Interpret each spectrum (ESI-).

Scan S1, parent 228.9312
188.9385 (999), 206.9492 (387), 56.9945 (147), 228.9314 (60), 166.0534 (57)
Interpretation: Reads as inorganic or metal-containing ion. Estimated probability 0.80. RT = 226 s Collision energy 35.

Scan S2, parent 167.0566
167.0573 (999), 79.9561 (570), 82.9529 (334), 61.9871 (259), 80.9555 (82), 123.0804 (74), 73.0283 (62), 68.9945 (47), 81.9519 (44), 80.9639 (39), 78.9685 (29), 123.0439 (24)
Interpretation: Reads as inorganic or metal-containing ion. Estimated probability 0.80. The spectrum may be mixed. RT = 222 s Collision energy 35.

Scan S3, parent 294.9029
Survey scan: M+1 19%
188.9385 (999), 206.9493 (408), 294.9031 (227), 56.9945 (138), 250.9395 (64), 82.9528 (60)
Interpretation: Reads as inorganic or metal-containing ion. Estimated probability 0.80. RT = 174 s Collision energy 35.

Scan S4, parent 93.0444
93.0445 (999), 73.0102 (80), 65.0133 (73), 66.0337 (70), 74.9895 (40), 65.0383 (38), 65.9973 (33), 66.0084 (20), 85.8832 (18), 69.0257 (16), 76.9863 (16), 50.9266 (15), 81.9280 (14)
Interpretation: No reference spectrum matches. No confident formula. Precursor loses HCN to 66.0337, C2H4 to 65.0133. The spectrum may be mixed. RT = 217 s Collision energy 35.

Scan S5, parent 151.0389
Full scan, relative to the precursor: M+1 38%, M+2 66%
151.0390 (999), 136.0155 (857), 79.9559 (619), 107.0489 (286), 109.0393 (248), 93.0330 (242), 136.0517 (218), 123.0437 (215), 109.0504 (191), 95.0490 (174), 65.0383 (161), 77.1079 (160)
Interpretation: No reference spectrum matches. No confident formula. Precursor loses CO to 123.0437, CO2 to 107.0489, C3H2O3 to 65.0383. Low-mass fragments fit 123.0437 C7H7O2-, 109.0393 C5H5N2O-, 107.0489 C7H7O-, 95.0490 C6H7O-. RT = 159 s Collision energy 35.

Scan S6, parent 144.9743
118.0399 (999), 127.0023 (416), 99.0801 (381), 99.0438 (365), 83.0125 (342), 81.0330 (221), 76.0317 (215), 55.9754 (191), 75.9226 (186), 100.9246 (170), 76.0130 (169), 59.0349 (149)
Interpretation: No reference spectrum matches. No confident formula. The spectrum may be mixed. RT = 223 s Collision energy 35.

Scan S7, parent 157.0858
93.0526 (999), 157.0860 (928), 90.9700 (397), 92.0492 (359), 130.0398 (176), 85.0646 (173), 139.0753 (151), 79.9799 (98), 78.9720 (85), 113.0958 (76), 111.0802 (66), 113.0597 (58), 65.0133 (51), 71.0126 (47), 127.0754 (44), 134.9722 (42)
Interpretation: Ion formula C8H13O3-; adduct and structure open. The spectrum may be mixed. RT = 179 s Collision energy 35.

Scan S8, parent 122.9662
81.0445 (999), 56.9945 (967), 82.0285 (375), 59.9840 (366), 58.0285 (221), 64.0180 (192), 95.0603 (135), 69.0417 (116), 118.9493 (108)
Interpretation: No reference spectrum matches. No confident formula. RT = 164 s Collision energy 35.

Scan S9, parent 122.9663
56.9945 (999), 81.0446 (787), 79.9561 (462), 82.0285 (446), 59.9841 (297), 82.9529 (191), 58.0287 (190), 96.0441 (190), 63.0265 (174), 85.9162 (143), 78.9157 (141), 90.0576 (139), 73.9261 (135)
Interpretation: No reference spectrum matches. No confident formula. RT = 214 s Collision energy 35.

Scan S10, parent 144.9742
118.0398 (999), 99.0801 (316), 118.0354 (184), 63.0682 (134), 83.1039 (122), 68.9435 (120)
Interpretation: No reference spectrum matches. No confident formula. RT = 175 s Collision energy 35.

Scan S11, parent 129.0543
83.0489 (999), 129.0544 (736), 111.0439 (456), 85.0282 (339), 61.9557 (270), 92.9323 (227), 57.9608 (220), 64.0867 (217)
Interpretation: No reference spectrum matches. No confident formula. Precursor loses H2O to 111.0439, CH2O2 to 83.0489. Low-mass fragments fit 111.0439 C6H7O2-, 85.0282 C4H5O2-, 83.0489 C5H7O-. RT = 232 s Collision energy 35.

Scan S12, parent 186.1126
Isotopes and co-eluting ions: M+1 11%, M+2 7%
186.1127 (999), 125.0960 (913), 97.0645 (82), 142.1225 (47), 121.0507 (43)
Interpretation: [M-H]- of C9H17NO3; best candidate, uncertain: 9-amino-9-oxononanoic acid, NC(=O)CCCCCCCC(=O)O. Estimated probability 0.52. RT = 220 s Collision energy 35.
Chance of each structure for C9H17NO3 [M-H]-: 9-amino-9-oxononanoic acid, NC(=O)CCCCCCCC(=O)O, p=52%; 8-amino-2-methyl-8-oxooctanoic acid, CC(CCCCCC(N)=O)C(=O)O, p=4%; not listed, p=44%
Assigned peaks: 97.0645: C6H9O- (C3H7NO2 lost); 125.0960: C8H13O- (CH3NO2 lost); 142.1225: C8H16NO- (CO2 lost); 186.1127: C9H16NO3- precursor

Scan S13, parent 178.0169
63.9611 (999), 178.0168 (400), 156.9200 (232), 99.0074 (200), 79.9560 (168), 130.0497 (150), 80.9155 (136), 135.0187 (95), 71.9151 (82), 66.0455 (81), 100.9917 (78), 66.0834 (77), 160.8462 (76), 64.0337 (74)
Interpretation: Reads as inorganic or metal-containing ion. Estimated probability 0.80. RT = 188 s Collision energy 35.

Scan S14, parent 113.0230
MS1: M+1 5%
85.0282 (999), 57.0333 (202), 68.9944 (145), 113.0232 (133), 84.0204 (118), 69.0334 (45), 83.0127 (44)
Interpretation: Likely formula C5H6O3 ([M-H]-, ion C5H5O3-). Estimated probability 0.89. RT = 169 s Collision energy 35.
Chance of each structure for C5H6O3 [M-H]-: CC1=C(O)C(=O)CO1, p=33%; 2-methyloxolane-3,4-dione, CC1OCC(=O)C1=O, p=6%; 3-hydroxy-2H-pyran-5-one, O=C1C=C(O)COC1, p=4%; not listed, p=57%
Assigned peaks: 57.0333: C3H5O- (C2O2 lost); 69.0334: C4H5O- (CO2 lost); 83.0127: C4H3O2- (CH2O lost); 85.0282: C4H5O2- (CO lost); 113.0232: C5H5O3- precursor

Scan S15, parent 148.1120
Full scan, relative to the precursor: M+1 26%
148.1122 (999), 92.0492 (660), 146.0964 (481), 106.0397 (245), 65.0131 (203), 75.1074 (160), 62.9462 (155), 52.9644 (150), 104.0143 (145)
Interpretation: Likely formula C10H15N ([M-H]-, ion C10H14N-). RT = 169 s Collision energy 35.

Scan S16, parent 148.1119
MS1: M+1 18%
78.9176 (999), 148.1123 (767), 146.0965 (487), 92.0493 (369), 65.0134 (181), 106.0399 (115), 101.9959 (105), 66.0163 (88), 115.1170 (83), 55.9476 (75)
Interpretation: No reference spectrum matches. No confident formula. Precursor loses C4H8 to 92.0493. Low-mass fragments fit 92.0493 C6H6N-. RT = 214 s Collision energy 35.

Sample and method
Acquired on: Q Exactive
Study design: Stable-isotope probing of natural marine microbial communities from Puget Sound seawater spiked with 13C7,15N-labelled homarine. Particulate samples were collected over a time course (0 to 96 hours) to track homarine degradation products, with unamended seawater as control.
Method: HILIC negative mode DDA
Treatment: 13C7,15N-labelled homarine
Time: 48 hours
Latitude and longitude as deposited: 48.15 N, 123.01 W
Dose: 90 nM
Material: marine particulate matter on filter
Setting: Puget Sound seawater, 8 m depth, summer
Data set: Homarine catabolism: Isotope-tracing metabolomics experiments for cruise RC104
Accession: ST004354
